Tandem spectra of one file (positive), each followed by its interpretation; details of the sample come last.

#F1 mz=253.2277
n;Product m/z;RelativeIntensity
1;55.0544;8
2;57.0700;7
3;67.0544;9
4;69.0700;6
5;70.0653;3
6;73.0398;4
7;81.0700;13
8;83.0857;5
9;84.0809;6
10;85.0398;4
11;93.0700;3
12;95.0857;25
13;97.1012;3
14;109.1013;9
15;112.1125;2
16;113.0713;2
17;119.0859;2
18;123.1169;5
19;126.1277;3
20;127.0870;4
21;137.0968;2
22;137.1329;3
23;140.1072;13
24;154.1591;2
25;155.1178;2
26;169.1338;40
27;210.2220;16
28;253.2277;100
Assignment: Tentative composition C15H29N2O+. Eluted at 30.3 min.
Peak formulas, by exact mass: 253.2277 C15H29N2O+ precursor; 210.2220 C14H28N+ (HNCO lost); 169.1338 C9H17N2O+ (C6H12 lost); 155.1178 C8H15N2O+ (C7H14 lost); 154.1591 C10H20N+ (C5H9NO lost); 140.1072 C8H14NO+ (C7H15N lost); 137.1329 C10H17+ (C5H12N2O lost); 137.0968 C9H13O+ (C6H16N2 lost); 127.0870 C6H11N2O+ (C9H18 lost); 126.1277 C8H16N+ (C7H13NO lost); 123.1169 C9H15+ (C6H14N2O lost); 119.0859 C9H11+ (C6H18N2O lost); 113.0713 C5H9N2O+ (C10H20 lost); 112.1125 C7H14N+ (C8H15NO lost); 109.1013 C8H13+ (C7H16N2O lost); 97.1012 C7H13+ (C8H16N2O lost); 95.0857 C7H11+ (C8H18N2O lost); 93.0700 C7H9+ (C8H20N2O lost); 85.0398 C3H5N2O+ (C12H24 lost); 84.0809 C5H10N+ (C10H19NO lost); 83.0857 C6H11+ (C9H18N2O lost); 81.0700 C6H9+ (C9H20N2O lost); 73.0398 C2H5N2O+ (C13H24 lost); 70.0653 C4H8N+ (C11H21NO lost); 69.0700 C5H9+ (C10H20N2O lost); 67.0544 C5H7+ (C10H22N2O lost); 57.0700 C4H9+ (C11H20N2O lost); 55.0544 C4H7+ (C11H22N2O lost)

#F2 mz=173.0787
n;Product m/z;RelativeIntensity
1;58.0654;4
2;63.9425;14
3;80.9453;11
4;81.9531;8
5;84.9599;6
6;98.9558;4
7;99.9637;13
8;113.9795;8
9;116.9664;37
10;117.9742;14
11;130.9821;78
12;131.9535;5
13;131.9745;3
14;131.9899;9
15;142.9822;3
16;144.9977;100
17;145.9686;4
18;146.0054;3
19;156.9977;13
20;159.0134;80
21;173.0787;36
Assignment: Tentative composition C6H14NaO4+. Some main peaks are unassigned, so the spectrum may be mixed. Eluted at 30.3 min.

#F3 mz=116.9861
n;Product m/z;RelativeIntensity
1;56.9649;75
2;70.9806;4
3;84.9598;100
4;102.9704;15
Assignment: Reads as inorganic or metal-containing ion. Eluted at 30.3 min.

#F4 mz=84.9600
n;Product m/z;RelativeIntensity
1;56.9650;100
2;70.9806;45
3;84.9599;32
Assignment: Reads as calcium adduct ion (CaCHO2+). Eluted at 30.3 min.

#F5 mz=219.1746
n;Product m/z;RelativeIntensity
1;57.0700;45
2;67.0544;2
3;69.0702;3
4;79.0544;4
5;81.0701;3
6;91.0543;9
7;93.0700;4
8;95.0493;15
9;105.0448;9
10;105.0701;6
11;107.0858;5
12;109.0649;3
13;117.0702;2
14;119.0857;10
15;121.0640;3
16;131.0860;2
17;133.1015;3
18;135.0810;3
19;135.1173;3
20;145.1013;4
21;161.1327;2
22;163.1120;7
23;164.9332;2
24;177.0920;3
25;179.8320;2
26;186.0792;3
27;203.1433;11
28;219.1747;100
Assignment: Tentatively 3,5-Di-tert-butyl-4-hydroxybenzyl alcohol, CC(C)(C)c1cc(CO)cc(C(C)(C)C)c1O (C15H24O2, [M+H-H2O]+). Eluted at 30.3 min.
Structure candidates, most likely first: 3,5-Di-tert-butyl-4-hydroxybenzyl alcohol, CC(C)(C)c1cc(CO)cc(C(C)(C)C)c1O as [M+H-H2O]+, p=52%; C=C1C=C(C(C)(C)C)C(=O)C(C(C)(C)C)=C1 as [M+H]+, p=5%; other, p=43%
Peak formulas, by exact mass: 219.1747 C15H23O+ precursor; 203.1433 C14H19O+ (CH4 lost); 163.1120 C11H15O+ (C4H8 lost); 161.1327 C12H17+ (C3H6O lost); 145.1013 C11H13+ (C4H10O lost); 135.1173 C10H15+ (C5H8O lost); 135.0810 C9H11O+ (C6H12 lost); 133.1015 C10H13+ (C5H10O lost); 131.0860 C10H11+ (C5H12O lost); 119.0857 C9H11+ (C6H12O lost); 117.0702 C9H9+ (C6H14O lost); 109.0649 C7H9O+ (C8H14 lost); 107.0858 C8H11+ (C7H12O lost); 105.0701 C8H9+ (C7H14O lost); 95.0493 C6H7O+ (C9H16 lost); 93.0700 C7H9+ (C8H14O lost); 91.0543 C7H7+ (C8H16O lost); 81.0701 C6H9+ (C9H14O lost); 79.0544 C6H7+ (C9H16O lost); 69.0702 C5H9+ (C10H14O lost); 67.0544 C5H7+ (C10H16O lost); 57.0700 C4H9+ (C11H14O lost)

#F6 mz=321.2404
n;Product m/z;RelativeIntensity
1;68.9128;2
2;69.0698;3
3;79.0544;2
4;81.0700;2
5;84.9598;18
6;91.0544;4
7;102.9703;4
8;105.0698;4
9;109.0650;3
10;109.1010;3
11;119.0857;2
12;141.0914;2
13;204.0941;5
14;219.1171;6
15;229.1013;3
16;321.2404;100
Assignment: Tentative composition C18H34NaO3+. This scan alone may not settle the call. Eluted at 30.3 min.

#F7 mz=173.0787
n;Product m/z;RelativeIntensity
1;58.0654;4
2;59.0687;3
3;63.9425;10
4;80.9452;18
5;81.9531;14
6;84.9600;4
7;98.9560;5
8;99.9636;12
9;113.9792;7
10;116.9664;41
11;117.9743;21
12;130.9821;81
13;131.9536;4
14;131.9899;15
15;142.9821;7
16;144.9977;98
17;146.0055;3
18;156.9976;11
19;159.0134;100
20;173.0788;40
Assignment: Tentative composition C6H14NaO4+. Some main peaks are unassigned, so the spectrum may be mixed. Eluted at 30.3 min.

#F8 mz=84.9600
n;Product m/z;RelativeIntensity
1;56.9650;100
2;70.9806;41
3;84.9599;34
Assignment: Reads as calcium adduct ion (CaCHO2+). Eluted at 30.3 min.

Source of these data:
Organism or sample type: Mus musculus
Mass spectrometer: Orbitrap ID-X
Preparation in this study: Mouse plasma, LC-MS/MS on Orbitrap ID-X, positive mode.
Time: 6 h
Material: plasma
Treatment: Bothrops atrox venom
Method: positive mode, Orbitrap ID-X
Title: Snake Metabolomics bothrops Daboia
